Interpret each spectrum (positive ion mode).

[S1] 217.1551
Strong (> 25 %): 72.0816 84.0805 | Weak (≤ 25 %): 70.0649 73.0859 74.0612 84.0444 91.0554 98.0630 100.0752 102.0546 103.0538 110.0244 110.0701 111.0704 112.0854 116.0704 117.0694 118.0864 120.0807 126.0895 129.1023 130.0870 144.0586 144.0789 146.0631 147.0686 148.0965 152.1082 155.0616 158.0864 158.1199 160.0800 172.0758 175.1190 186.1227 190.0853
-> Ion C10H21N2O3+, likely [M+H]+ of C10H20N2O3; structure open. Class: Carboxylic acids and derivatives. It comes off at 35 s.
Fragment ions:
  148.0965 C6H14NO3+ (loss of C4H7N)
  130.0870 C6H12NO2+ (loss of C4H9NO)
  118.0864 C5H12NO2+ (loss of C5H9NO)
  117.0694 C9H9+
  116.0704 C5H10NO2+
  102.0546 C4H8NO2+
  84.0805 C5H10N+
  84.0444 C4H6NO+
  74.0612 C3H8NO+
  72.0816 C4H10N+
  70.0649 C4H8N+
Candidates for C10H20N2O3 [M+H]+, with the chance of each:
  2-[[(2S)-2-amino-3-methylbutanoyl]amino]pentanoic acid, CCCC(NC(=O)C(N)C(C)C)C(=O)O, p=0.16
  2-(2-aminopentanoylamino)-3-methylbutanoic acid, CCCC(N)C(=O)NC(C(=O)O)C(C)C, p=0.10
  Valylvaline, CC(C)C(N)C(=O)NC(C(=O)O)C(C)C, p=0.03
  something else, p=0.71

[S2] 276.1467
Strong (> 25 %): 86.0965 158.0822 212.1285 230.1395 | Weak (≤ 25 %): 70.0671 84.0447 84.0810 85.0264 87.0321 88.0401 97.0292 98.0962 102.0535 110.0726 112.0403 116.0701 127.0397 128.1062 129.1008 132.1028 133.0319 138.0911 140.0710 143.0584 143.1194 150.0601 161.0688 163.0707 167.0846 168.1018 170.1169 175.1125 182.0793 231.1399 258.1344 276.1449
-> Small ions: 158.0822 C7H12NO3+, 140.0710 C7H10NO2+, 132.1028 C6H14NO2+, 127.0397 C6H7O3+, 112.0403 C5H6NO2+, 98.0962 C6H12N+, 97.0292 C5H5O2+, 88.0401 C3H6NO2+, 86.0965 C5H12N+, 84.0810 C5H10N+, 84.0447 C4H6NO+. Often a marker: 86.0965 (leucine or isoleucine immonium), 84.0447 (glutamate or glutamine fragment); isomers are possible. It comes off at 30 s.

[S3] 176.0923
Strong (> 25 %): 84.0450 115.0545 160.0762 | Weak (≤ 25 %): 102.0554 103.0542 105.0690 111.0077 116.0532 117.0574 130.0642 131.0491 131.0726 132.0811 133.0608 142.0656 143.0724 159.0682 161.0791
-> Tentative composition C7H14NO4+. Much of the strong signal is not assigned to this ion. It comes off at 25 s.

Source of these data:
Source given for the study: food metagenome
Acquired on: maXis
Preparation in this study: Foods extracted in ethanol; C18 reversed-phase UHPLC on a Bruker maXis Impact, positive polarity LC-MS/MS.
Run details: dose: 1x dilution; method: C18 RP-UHPLC, positive mode, maXis Impact; material: food; extract: ethanol
Data set: FOOD Project - Plate 1
